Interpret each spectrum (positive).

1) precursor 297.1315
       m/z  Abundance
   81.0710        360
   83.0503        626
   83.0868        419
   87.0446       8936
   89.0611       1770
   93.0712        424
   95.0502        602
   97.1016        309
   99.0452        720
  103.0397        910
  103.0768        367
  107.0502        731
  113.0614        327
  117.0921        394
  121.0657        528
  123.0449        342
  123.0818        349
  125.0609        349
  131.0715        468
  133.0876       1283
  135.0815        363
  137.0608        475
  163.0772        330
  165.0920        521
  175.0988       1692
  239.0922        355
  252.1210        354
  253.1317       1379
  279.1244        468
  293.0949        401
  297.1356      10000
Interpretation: Fragments with one fitting formula: 121.0657 C8H9O+, 103.0397 C4H7O3+, 87.0446 C4H7O2+. RT = 1.3 min

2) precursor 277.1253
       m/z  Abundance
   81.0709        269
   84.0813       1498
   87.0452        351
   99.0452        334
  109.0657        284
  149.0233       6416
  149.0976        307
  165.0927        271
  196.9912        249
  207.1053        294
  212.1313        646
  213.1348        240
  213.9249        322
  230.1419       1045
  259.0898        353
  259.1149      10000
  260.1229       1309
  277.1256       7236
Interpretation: Precursor loses H2O to 259.1149. RT = 1.3 min

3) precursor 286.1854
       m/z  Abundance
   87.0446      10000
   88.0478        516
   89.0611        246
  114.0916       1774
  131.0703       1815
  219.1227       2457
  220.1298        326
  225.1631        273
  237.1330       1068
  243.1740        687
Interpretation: Likely formula C11H24O7 ([M+NH4]+, ion C11H28NO7+). Estimated probability 0.70. RT = 1.3 min.
Peaks: 237.1330 C10H21O6+ loss of CH7NO; 219.1227 C10H19O5+ loss of CH9NO2; 131.0703 C6H11O3+; 87.0446 C4H7O2+
Ranked candidates for C11H24O7 [M+NH4]+: 15% COC(O)COCCOCCOCCOCCO; 85% something else

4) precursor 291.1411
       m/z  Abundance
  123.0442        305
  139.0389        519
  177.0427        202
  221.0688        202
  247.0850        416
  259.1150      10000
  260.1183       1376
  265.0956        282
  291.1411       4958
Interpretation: Best ion formula, uncertain: C11H24NaO7+. Another ion of the same compound would help confirm this. Estimated probability 0.69. RT = 1.4 min.
Peaks: 291.1411 precursor; 259.1150 C10H20NaO6+ loss of CH4O; 139.0389 C7H7O3+

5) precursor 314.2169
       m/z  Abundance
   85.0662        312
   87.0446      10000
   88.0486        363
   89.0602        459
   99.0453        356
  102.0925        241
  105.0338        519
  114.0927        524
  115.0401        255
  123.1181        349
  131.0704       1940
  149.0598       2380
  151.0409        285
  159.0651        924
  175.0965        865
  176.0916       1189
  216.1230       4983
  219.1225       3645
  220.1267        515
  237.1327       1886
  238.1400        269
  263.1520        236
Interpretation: Best ion formula, uncertain: C13H32NO7+. Another ion of the same compound would help confirm this. Estimated probability 0.52. RT = 1.4 min.
Peaks: 237.1327 C10H21O6+ loss of C3H11NO; 219.1225 C10H19O5+ loss of C3H13NO2; 216.1230 C10H18NO4+ loss of C3H14O3; 159.0651 C7H11O4+; 149.0598 C9H9O2+; 131.0704 C6H11O3+; 105.0338 C7H5O+; 89.0602 C4H9O2+; 87.0446 C4H7O2+

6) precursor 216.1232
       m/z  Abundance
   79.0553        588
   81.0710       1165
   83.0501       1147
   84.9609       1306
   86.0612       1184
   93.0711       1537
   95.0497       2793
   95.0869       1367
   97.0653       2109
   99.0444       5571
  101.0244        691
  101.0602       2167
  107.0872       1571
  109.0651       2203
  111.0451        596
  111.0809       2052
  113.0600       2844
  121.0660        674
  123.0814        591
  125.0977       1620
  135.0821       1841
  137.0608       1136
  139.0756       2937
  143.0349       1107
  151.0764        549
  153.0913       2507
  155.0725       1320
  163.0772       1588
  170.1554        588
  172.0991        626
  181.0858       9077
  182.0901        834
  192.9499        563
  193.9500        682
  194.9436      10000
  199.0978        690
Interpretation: Likely formula C10H14O4 ([M+NH4]+, ion C10H18NO4+). Estimated probability 0.98. RT = 1.4 min.
Peaks: 181.0858 C10H13O3+ loss of H2O + NH3; 153.0913 C9H13O2+ loss of CH5NO2; 151.0764 C9H11O2+ loss of CH7NO2; 143.0349 C6H7O4+ loss of C4H11N; 139.0756 C8H11O2+ loss of C2H7NO2; 137.0608 C8H9O2+ loss of C2H9NO2; 123.0814 C8H11O+ loss of C2H7NO3; 113.0600 C6H9O2+; 111.0809 C7H11O+; 111.0451 C6H7O2+; 109.0651 C7H9O+; 101.0602 C5H9O2+; 99.0444 C5H7O2+; 97.0653 C6H9O+; 95.0497 C6H7O+; 83.0501 C5H7O+
Ranked candidates for C10H14O4 [M+NH4]+: 11% 1-(2-methyl-5-oxooxolan-2-yl)pentane-1,4-dione, CC(=O)CCC(=O)C1(C)CCC(=O)O1; 5% CC1C2OC3(C)CC(=O)C1CC3(O)O2; 84% something else

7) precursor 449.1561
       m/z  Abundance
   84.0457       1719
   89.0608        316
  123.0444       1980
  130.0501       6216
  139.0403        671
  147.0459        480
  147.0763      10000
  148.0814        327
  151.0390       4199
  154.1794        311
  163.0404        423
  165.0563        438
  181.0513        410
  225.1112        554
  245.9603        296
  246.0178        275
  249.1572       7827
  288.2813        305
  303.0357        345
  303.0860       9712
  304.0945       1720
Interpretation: Likely formula C21H24N2O9 ([M+H]+, ion C21H25N2O9+). Estimated probability 0.86. RT = 1.4 min.
Peaks: 304.0945 C16H16O6+•; 303.0860 C16H15O6+; 225.1112 C12H17O4+; 151.0390 C8H7O3+; 147.0763 C5H11N2O3+; 130.0501 C5H8NO3+; 123.0444 C7H7O2+
Ranked candidates for C21H24N2O9 [M+H]+: 15% NC(=O)CCC(NCc1c(O)cc(O)c2c1OC(c1ccc(O)c(O)c1)C(O)C2)C(=O)O (in silico); 85% something else

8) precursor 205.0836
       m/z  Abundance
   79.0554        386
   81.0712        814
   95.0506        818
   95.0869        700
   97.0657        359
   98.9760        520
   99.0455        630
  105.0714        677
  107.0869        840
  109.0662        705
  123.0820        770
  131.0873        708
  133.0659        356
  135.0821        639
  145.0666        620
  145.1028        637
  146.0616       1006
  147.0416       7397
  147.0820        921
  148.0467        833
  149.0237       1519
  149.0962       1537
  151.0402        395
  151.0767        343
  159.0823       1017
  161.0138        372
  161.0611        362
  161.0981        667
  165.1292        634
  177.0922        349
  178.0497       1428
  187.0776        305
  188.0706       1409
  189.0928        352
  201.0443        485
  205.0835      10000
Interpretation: The ion is C10H14NaO3+. This scan alone may not settle the call. RT = 1.4 min

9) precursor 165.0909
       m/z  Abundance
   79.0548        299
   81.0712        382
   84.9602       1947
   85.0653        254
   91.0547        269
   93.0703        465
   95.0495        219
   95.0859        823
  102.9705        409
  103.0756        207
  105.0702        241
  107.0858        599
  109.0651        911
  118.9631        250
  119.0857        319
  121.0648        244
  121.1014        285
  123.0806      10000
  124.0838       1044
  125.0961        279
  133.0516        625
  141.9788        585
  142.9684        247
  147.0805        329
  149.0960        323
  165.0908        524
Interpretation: Likely formula C10H12O2 ([M+H]+, ion C10H13O2+). Estimated probability 0.83. RT = 1.4 min.
Peaks: 165.0908 precursor; 123.0806 C8H11O+ loss of C2H2O; 109.0651 C7H9O+ loss of C3H4O; 107.0858 C8H11+ loss of C2H2O2; 95.0859 C7H11+ loss of C3H2O2; 93.0703 C7H9+ loss of C3H4O2

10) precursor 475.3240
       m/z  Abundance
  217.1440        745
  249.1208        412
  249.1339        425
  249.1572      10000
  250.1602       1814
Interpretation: No confident match or formula. RT = 1.4 min

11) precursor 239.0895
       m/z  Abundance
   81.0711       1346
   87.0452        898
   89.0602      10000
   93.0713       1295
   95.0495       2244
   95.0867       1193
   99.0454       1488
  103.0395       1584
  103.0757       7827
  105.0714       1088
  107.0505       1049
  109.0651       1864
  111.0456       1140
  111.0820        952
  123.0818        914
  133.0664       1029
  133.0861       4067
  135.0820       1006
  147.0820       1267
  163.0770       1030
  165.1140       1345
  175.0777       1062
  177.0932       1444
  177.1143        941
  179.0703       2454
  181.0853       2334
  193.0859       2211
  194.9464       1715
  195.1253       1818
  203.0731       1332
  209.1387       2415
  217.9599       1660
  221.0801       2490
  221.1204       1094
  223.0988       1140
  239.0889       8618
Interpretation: The ion is C10H16NaO5+. This scan alone may not settle the call. RT = 1.4 min

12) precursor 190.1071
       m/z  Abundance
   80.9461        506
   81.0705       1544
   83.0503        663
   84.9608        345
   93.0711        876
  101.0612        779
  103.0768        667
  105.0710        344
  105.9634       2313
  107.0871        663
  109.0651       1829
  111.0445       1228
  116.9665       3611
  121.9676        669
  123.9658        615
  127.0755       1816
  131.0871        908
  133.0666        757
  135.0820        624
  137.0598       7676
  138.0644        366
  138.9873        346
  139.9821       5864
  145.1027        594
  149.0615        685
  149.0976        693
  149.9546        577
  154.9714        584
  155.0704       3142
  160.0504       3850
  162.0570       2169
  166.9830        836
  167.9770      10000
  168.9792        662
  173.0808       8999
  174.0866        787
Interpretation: Likely formula C8H12O4 ([M+NH4]+, ion C8H16NO4+). RT = 1.4 min

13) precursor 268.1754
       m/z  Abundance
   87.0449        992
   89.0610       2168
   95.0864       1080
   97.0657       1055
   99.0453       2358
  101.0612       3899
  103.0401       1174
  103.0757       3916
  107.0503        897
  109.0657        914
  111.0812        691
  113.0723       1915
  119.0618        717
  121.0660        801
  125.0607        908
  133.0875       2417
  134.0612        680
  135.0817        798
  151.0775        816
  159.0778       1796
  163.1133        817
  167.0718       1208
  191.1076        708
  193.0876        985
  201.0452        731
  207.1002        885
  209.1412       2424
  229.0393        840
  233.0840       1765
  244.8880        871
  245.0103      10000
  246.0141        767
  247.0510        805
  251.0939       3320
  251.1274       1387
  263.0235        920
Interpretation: Best ion formula, uncertain: C11H26NO6+. This scan alone may not settle the call. RT = 1.4 min

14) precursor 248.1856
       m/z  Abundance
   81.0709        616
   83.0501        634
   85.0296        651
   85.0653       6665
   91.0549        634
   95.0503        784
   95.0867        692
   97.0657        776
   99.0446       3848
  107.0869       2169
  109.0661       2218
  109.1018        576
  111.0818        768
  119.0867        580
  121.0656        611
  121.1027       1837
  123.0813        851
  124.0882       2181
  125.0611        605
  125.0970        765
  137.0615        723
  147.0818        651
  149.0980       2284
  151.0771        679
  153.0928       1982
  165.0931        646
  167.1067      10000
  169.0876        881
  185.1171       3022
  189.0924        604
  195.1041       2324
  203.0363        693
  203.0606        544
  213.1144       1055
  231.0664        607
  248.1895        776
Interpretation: Likely formula C12H22O4 ([M+NH4]+, ion C12H26NO4+). Estimated probability 0.82. RT = 1.4 min.
Peaks: 185.1171 C10H17O3+ loss of C2H9NO; 167.1067 C10H15O2+ loss of C2H11NO2; 125.0970 C8H13O+; 123.0813 C8H11O+; 121.0656 C8H9O+; 109.1018 C8H13+; 99.0446 C5H7O2+; 97.0657 C6H9O+; 91.0549 C7H7+; 85.0653 C5H9O+; 83.0501 C5H7O+; 81.0709 C6H9+

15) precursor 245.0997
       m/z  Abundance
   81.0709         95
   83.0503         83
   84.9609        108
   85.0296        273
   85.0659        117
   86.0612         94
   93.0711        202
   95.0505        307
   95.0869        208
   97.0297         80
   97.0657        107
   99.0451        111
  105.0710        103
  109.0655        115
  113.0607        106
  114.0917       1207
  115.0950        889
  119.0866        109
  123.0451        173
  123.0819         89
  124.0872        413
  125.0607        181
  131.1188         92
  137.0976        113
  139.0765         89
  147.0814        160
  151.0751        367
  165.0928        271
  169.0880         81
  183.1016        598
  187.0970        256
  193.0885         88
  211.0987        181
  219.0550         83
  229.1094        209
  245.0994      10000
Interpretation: Fragments with one fitting formula: 114.0917 C6H12NO+, 109.0655 C7H9O+. RT = 1.4 min

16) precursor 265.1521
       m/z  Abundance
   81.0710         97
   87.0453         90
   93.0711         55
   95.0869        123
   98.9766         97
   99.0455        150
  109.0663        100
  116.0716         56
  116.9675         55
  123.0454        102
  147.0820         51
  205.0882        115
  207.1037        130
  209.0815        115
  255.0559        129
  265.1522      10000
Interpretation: The ion is C12H22N2NaO3+. Another ion of the same compound would help confirm this. RT = 1.4 min

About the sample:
Listed for the study as a whole: Homo sapiens, environmental samples
MS platform: Orbitrap (Q-Exactive)
Preparation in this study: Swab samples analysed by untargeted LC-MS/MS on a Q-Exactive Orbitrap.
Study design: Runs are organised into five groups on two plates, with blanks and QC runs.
Material: swab
Repository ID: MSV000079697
